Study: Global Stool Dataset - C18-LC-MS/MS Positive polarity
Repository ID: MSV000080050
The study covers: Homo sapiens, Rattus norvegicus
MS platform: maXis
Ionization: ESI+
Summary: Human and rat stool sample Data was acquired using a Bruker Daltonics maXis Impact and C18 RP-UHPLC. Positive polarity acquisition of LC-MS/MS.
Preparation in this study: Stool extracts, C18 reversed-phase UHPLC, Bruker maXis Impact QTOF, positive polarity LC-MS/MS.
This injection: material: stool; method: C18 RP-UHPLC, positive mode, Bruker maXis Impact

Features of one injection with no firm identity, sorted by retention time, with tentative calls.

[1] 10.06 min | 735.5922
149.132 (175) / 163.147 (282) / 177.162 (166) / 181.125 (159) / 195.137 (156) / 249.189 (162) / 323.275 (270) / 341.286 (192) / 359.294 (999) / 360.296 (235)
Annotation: Tentatively CC(CCC(=O)OC1CCC2(C)C(CCC3C2CCC2(C)C(C(C)CCC(=O)O)CCC32)C1)C1CCC2C3CCC4CC(O)CCC4(C)C3CCC12C or a related isomer (C48H78O5, [M+H]+).
Peak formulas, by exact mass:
  149.132: C11H17+
  163.147: C12H19+
  177.162: C13H21+
  195.137: C12H19O2+
  323.275: C24H35+
  341.286: C24H37O+
  359.294: C24H39O2+
Candidates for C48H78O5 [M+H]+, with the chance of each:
  25% CC(CCC(=O)OC1CCC2(C)C(CCC3C2CCC2(C)C(C(C)CCC(=O)O)CCC32)C1)C1CCC2C3CCC4CC(O)CCC4(C)C3CCC12C
  4% CC(CCC(=O)OC(=O)CCC(C)C1CCC2C3CCC4CC(O)CCC4(C)C3CCC12C)C1CCC2C3CCC4CC(O)CCC4(C)C3CCC12C
  71% none of these

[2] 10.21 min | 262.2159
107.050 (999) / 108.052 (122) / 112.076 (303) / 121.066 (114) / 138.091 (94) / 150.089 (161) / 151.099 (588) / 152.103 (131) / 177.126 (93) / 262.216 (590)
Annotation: A weak lead: FA 12:3 amide of piperidine, C17H27NO, [M+H]+.
Peak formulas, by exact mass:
  107.050: C7H7O+
  112.076: C6H10NO+
  138.091: C8H12NO+
  177.126: C12H17O+ (loss of C5H11N)
  262.216: C17H28NO+ precursor

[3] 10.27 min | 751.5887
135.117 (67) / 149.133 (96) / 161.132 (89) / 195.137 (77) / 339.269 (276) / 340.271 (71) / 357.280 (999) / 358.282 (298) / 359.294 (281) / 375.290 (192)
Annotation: Tentatively CC(CCC(=O)O)C1CCC2C3CCC4CC(OC(=O)CCC(C)C5CCC6C7CCC8CC(O)CCC8(C)C7CC(O)C56C)CCC4(C)C3CCC12C or a related isomer (C48H78O6, [M+H]+). Likely class: Steroids and steroid derivatives.
Peak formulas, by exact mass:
  135.117: C10H15+
  149.133: C11H17+
  161.132: C12H17+
  195.137: C12H19O2+
  339.269: C24H35O+
  357.280: C24H37O2+
  359.294: C24H39O2+
  375.290: C24H39O3+
Candidates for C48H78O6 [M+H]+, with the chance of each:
  12% CC(CCC(=O)O)C1CCC2C3CCC4CC(OC(=O)CCC(C)C5CCC6C7CC(O)C8CC(O)CCC8(C)C7CCC56C)CCC4(C)C3CCC12C
  9% CC(CCC(=O)OC1CCC2(C)C(CCC3C2CC(O)C2(C)C(C(C)CCC(=O)O)CCC32)C1)C1CCC2C3CCC4CC(O)CCC4(C)C3CCC12C
  8% CC(CCC(=O)O)C1CCC2C3CCC4CC(OC(=O)CCC(C)C5CCC6C7CCC8CC(O)CCC8(C)C7CC(O)C56C)CCC4(C)C3CCC12C
  6% CC(CCC(=O)OC1CCC2(C)C(C1)CC(O)C1C2CCC2(C)C(C(C)CCC(=O)O)CCC12)C1CCC2C3CCC4CC(O)CCC4(C)C3CCC12C (in silico)
  5% CC(CCC(=O)O)C1CCC2C3CCC4CC(OC(=O)CCC(C)C5CCC6C7C(O)CC8CC(O)CCC8(C)C7CCC56C)CCC4(C)C3CCC12C
  60% none of these

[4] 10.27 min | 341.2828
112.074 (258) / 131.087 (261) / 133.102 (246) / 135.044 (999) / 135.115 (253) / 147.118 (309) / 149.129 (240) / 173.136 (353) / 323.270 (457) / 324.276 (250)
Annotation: The ion is C24H37O+. Some main peaks are unassigned, so the spectrum may be mixed.

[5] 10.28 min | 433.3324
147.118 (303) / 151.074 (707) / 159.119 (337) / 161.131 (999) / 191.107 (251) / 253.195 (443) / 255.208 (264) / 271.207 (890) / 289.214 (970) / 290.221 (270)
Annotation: Tentatively Rockogenin, CC1CCC2(OC1)OC1CC3C4CCC5CC(O)CCC5(C)C4CC(O)C3(C)C1C2C or a related isomer (C27H44O4, [M+H]+).
Peak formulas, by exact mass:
  151.074: C9H11O2+
  161.131: C12H17+
  191.107: C12H15O2+
  255.208: C19H27+
  271.207: C19H27O+
  289.214: C19H29O2+
Candidates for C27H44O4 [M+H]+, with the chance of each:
  30% Gitogenin, CC1CCC2(OC1)OC1CC3C4CCC5CC(O)C(O)CC5(C)C4CCC3(C)C1C2C
  12% Chlorogenin, CC1CCC2(OC1)OC1CC3C4CC(O)C5CC(O)CCC5(C)C4CCC3(C)C1C2C
  8% Digalogenin, CC1CCC2(OC1)OC1C(O)C3C4CCC5CC(O)CCC5(C)C4CCC3(C)C1C2C
  8% Rockogenin, CC1CCC2(OC1)OC1CC3C4CCC5CC(O)CCC5(C)C4CC(O)C3(C)C1C2C
  5% 5beta-spirostan-1beta,3alpha-diol, CC1CCC2(OC1)OC1CC3C4CCC5CC(O)CC(O)C5(C)C4CCC3(C)C1C2C
  37% none of these

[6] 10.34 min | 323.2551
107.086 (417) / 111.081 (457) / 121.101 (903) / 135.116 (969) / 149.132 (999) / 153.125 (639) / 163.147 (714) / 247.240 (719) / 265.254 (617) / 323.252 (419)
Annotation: Best ion formula, uncertain: C18H36NaO3+.
Peak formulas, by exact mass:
  107.086: C8H11+
  111.081: C7H11O+
  121.101: C9H13+
  135.116: C10H15+
  149.132: C11H17+
  153.125: C8H18NaO+
  323.252: C18H36NaO3+ precursor
Candidates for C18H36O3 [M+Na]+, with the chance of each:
  24% 18-hydroxyoctadecanoic acid, O=C(O)CCCCCCCCCCCCCCCCCO
  11% 10(S)-Hydroxyoctadecanoic acid, CCCCCCCCC(O)CCCCCCCCC(=O)O
  4% 9-hydroxy-octadecanoate, CCCCCCCCCC(O)CCCCCCCC(=O)O
  4% 11-Hydroxystearic acid, CCCCCCCC(O)CCCCCCCCCC(=O)O
  57% none of these

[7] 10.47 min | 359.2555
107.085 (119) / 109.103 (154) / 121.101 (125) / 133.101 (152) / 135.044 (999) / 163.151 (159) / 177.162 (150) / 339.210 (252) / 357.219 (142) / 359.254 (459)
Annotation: Fragments with one fitting formula: 133.101 C10H13+, 121.101 C9H13+, 107.085 C8H11+.

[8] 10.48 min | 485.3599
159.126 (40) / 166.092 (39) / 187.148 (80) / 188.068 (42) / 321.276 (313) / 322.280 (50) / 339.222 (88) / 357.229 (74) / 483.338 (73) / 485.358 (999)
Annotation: Best ion formula, uncertain: C31H49O4+. A better scan would help confirm this.

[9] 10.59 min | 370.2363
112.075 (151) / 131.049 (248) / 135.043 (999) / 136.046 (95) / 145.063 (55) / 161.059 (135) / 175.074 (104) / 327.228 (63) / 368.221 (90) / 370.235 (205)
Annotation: Likely formula C23H31NO3 ([M+H]+, ion C23H32NO3+). Likely class: Benzodioxoles.
Peak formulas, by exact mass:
  112.075: C6H10NO+
  131.049: C9H7O+
  135.043: C8H7O2+
  145.063: C10H9O+
  161.059: C10H9O2+
  175.074: C11H11O2+
  327.228: C22H31O2+ (loss of HNCO)
  370.235: C23H32NO3+ precursor
Candidates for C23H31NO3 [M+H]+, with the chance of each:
  15% O=C(CCC=CCCCCC=Cc1ccc2c(c1)OCO2)N1CCCCC1 (in silico)
  85% none of these

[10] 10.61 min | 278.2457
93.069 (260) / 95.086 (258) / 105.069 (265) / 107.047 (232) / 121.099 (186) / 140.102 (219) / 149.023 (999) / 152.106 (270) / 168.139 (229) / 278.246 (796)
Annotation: Fragments with one fitting formula: 93.069 C7H9+.

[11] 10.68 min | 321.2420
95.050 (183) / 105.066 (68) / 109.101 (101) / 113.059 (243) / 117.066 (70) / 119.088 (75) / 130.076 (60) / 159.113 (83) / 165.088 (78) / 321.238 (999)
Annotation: Fragments with one fitting formula: 109.101 C8H13+, 95.050 C6H7O+. Candidate ion formulas, none certain: C20H33O3+ (score 0.25, explains 41%).

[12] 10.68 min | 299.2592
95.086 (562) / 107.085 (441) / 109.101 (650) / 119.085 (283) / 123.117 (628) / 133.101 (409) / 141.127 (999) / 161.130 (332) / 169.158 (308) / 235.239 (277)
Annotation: Best ion formula, uncertain: C18H35O3+.
Peak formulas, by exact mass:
  95.086: C7H11+
  107.085: C8H11+
  109.101: C8H13+
  119.085: C9H11+
  123.117: C9H15+
  133.101: C10H13+
  141.127: C9H17O+
  169.158: C11H21O+

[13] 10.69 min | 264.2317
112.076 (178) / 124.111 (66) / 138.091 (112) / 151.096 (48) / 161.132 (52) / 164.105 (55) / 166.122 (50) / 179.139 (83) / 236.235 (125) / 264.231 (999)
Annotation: A weak lead: FA 12:2 amide of piperidine, C17H29NO, [M+H]+.
Peak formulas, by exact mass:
  112.076: C6H10NO+
  124.111: C8H14N+
  138.091: C8H12NO+
  161.132: C12H17+
  166.122: C10H16NO+ (loss of C7H14)
  264.231: C17H30NO+ precursor

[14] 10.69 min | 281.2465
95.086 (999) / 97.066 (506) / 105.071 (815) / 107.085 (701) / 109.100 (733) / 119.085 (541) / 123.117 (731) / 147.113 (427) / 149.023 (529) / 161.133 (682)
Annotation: Best ion formula, uncertain: C18H33O2+.
Peak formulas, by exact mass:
  95.086: C7H11+
  107.085: C8H11+
  109.100: C8H13+
  119.085: C9H11+
  123.117: C9H15+

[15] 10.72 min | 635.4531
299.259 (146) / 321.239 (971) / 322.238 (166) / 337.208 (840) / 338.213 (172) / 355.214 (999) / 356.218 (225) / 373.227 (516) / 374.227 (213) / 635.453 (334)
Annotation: Unassigned.

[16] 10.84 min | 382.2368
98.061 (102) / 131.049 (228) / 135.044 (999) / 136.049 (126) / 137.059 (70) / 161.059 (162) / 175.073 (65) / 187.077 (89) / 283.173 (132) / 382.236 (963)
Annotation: Tentatively O=C(C=CC=CCCCCCCC=Cc1ccc2c(c1)OCO2)N1CCCC1 or a related isomer (C24H31NO3, [M+H]+).
Peak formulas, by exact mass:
  98.061: C5H8NO+
  131.049: C9H7O+
  135.044: C8H7O2+
  137.059: C8H9O2+
  161.059: C10H9O2+
  382.236: C24H32NO3+ precursor
Candidates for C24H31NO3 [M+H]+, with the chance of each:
  58% O=C(C=CC=CCCCCCCC=Cc1ccc2c(c1)OCO2)N1CCCC1
  3% CC(C)CNC(=O)C=CC=CCCCCC=CC=Cc1ccc2c(c1)OCO2 (in silico)
  39% none of these

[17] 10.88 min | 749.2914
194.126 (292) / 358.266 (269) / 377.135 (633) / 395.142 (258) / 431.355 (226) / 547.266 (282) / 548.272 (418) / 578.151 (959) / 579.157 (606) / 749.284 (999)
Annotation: Likely formula C42H46O11 ([M+Na]+, ion C42H46NaO11+).
Peak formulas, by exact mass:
  579.157: C32H28NaO9+
  749.284: C42H46NaO11+ precursor
Candidates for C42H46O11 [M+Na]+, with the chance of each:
  37% CC(=CCOc1c2c(cc3occc13)OC1(C=C2)OC(CCC(C)=CCOc2c3ccoc3cc3oc(=O)ccc23)C(C)(C)O1)CCC(O)C(C)(C)O
  19% Paradisin A, CC(=CCOc1c2ccoc2cc2oc(=O)ccc12)CCC(OC(C)(C)C(O)CCC(C)=CCOc1c2ccoc2cc2oc(=O)ccc12)C(C)(C)O
  4% CC(=CCOc1c2c(cc3ccoc13)OC1(C=C2)OC(CCC(C)=CCOc2c3ccoc3cc3oc(=O)ccc23)C(C)(C)O1)CCC(O)C(C)(C)O
  40% none of these

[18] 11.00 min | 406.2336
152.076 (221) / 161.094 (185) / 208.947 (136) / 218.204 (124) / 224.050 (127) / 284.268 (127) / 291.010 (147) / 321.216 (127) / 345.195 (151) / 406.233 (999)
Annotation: Best ion formula, uncertain: C24H33NNaO3+. Another ion of the same compound would help confirm this. Some main peaks are unassigned, so the spectrum may be mixed.

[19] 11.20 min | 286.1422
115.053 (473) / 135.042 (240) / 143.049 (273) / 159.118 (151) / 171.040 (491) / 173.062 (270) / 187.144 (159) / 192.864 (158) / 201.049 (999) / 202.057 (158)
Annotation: The ion is C17H20NO3+. Some main peaks are unassigned, so the spectrum may be mixed.

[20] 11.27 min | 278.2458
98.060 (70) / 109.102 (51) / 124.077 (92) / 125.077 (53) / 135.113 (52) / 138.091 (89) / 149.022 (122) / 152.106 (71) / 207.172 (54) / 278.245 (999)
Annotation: Best ion formula, uncertain: C16H33NNaO+. Another ion of the same compound would help confirm this.

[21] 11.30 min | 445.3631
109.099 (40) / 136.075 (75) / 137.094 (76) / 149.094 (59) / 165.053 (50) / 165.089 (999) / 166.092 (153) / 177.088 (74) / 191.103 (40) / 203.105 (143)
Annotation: Likely formula C29H48O3 ([M+H]+, ion C29H49O3+). A better scan would help confirm this.
Peak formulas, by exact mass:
  149.094: C10H13O+
  165.053: C9H9O3+
  165.089: C10H13O2+
  203.105: C13H15O2+
Candidates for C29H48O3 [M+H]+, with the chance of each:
  12% Cc1c(C)c2c(c(C)c1O)CC(=O)C(C)(CCCC(C)CCCC(C)CCCC(C)C)O2
  6% Cc1c(C)c2c(c(C)c1O)CCC(C)(C(=O)CCC(C)CCCC(C)CCCC(C)C)O2 (in silico)
  3% CC(=CCc1c(C)c(O)c(C)c(C)c1O)C(=O)CCC(C)CCCC(C)CCCC(C)C
  79% none of these

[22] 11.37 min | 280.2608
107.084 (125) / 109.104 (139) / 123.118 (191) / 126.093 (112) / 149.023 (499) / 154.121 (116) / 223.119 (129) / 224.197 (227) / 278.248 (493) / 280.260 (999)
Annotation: Best ion formula, uncertain: C18H34NO+. A better scan would help confirm this.

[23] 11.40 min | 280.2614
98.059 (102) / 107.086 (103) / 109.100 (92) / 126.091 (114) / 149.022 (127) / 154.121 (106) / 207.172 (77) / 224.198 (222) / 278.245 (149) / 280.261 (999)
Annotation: Best ion formula, uncertain: C18H34NO+.

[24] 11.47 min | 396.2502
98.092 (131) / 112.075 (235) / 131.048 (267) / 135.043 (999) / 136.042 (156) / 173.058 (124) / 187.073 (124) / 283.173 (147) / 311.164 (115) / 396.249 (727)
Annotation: Tentatively Piperchabamide c, O=C(C=CC=CCCCCCCC=Cc1ccc2c(c1)OCO2)N1CCCCC1 or a related isomer (C25H33NO3, [M+H]+).
Peak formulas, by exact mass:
  112.075: C6H10NO+
  131.048: C9H7O+
  135.043: C8H7O2+
  311.164: C20H23O3+ (loss of C5H11N)
  396.249: C25H34NO3+ precursor
Candidates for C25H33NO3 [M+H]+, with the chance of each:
  32% Piperchabamide c, O=C(C=CC=CCCCCCCC=Cc1ccc2c(c1)OCO2)N1CCCCC1
  3% O=C(C=CC=CCCCCCCCC=Cc1ccc2c(c1)OCO2)N1CCCC1 (in silico)
  65% none of these

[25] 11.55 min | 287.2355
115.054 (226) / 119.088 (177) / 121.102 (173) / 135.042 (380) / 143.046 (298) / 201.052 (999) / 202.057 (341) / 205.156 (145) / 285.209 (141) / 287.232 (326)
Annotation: The ion is C20H31O+. A better scan would help confirm this. Some main peaks are unassigned, so the spectrum may be mixed.

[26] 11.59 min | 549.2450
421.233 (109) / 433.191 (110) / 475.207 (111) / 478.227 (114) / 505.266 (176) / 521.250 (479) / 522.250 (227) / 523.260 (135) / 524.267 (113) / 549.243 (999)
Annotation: Losses from the precursor: CO to 521.250.

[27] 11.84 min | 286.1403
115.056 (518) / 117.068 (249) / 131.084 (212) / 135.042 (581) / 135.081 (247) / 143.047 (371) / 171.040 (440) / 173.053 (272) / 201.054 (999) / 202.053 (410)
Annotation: Fragments with one fitting formula: 135.081 C9H11O+.

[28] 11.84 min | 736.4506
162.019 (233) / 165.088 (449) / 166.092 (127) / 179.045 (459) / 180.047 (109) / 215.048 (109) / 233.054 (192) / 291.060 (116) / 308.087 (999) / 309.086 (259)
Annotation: No annotation.

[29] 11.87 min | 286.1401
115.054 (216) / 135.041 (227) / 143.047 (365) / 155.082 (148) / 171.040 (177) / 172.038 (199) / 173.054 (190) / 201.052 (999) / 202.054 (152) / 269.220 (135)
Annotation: Fragments with one fitting formula: 173.054 C6H9N2O4+, 115.054 C9H7+. Candidate ion formulas, none certain: C12H20N3O5+ (score 0.17, explains 71%).

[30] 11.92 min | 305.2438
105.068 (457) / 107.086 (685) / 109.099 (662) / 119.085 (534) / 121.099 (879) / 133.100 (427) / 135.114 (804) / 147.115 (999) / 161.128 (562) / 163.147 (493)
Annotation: Not annotated.

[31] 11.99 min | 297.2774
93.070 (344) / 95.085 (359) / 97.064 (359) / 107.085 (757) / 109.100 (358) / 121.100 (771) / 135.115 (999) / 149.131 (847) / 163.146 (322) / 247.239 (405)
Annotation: A weak lead: FA 18:1 methyl ester, C19H36O2, [M+H]+.
Peak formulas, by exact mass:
  93.070: C7H9+
  95.085: C7H11+
  97.064: C6H9O+
  107.085: C8H11+
  109.100: C8H13+
  121.100: C9H13+
  135.115: C10H15+

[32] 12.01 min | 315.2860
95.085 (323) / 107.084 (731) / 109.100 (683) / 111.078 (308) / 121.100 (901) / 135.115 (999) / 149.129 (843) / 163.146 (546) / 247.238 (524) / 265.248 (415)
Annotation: Best ion formula, uncertain: C19H39O3+. Another ion of the same compound would help confirm this. Some main peaks are unassigned, so the spectrum may be mixed.

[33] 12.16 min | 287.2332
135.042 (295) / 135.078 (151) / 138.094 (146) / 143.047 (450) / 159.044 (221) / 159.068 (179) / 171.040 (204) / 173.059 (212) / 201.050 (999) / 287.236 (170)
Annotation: Not annotated.

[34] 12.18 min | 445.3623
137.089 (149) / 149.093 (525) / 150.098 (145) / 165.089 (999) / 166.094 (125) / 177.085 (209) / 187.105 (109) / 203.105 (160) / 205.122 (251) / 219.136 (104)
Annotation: No annotation.
